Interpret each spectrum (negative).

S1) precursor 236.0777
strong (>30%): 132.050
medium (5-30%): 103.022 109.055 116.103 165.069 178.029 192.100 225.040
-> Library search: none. Candidate ion formulas, none certain: C12H14NO2S-, score 0.12. Observed at 16 s. Energy setting: 20.

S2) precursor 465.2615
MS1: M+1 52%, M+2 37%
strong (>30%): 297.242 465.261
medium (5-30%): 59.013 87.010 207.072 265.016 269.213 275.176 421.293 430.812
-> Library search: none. No confident formula. Observed at 61 s. Energy setting: 20.

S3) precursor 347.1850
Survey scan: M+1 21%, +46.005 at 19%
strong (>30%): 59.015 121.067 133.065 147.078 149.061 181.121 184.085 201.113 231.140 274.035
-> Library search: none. No confident formula. Observed at 54 s. Energy setting: 20.

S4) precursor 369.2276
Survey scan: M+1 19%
strong (>30%): 41.998 59.015 [C2H3O2-] 60.992 [CHO3-] 99.044 [C5H7O2-] 99.081 [C6H11O-] 139.078 [C8H11O2-] 143.070 [C7H11O3-] 175.074 [C11H11O2-] 297.242 [C18H33O3- loss of C2O3] 369.227 [C20H33O6- precursor]
-> Tentative composition C20H33O6-. Confidence 0.67. Observed at 53 s. Energy setting: 20.

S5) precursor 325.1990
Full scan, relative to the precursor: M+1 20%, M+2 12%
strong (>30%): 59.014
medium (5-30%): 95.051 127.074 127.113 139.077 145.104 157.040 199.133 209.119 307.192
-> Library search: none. No confident formula. Observed at 51 s. Energy setting: 20.

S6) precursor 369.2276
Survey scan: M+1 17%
strong (>30%): 59.015 [C2H3O2-] 70.005 83.050 [C5H7O-] 101.026 [C4H5O3-] 141.092 [C8H13O2-] 272.208 297.246 [C18H33O3- loss of C2O3]
medium (5-30%): 73.029 [C3H5O2-] 198.075 208.107
-> Tentative composition C20H33O6-. Confidence 0.57. Observed at 59 s. Energy setting: 20.

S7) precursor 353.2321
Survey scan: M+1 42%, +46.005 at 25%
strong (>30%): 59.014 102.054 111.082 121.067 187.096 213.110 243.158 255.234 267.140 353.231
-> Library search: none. No confident formula. Observed at 56 s. Energy setting: 20.

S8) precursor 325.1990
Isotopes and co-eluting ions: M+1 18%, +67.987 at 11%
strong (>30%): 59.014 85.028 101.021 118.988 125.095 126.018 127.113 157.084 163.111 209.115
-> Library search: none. No confident formula. Observed at 55 s. Energy setting: 20.

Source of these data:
Organism listed for the study: Mesocricetus auratus
Acquired on: Agilent 6545 QTOF
Study design: Untargeted lipidomics of Syrian hamster brain across hibernation stages: torpor, arousal and euthermic control. The study uses iterative MS/MS to annotate brain lipids and re-identify a methylated lysophosphatidic acid that increases in torpor.
This injection: material: Brain; chromatography: Reversed phase; Agilent InfinityLab Poroshell 120 EC-C18 (100 x 3mm,2.7um)
Data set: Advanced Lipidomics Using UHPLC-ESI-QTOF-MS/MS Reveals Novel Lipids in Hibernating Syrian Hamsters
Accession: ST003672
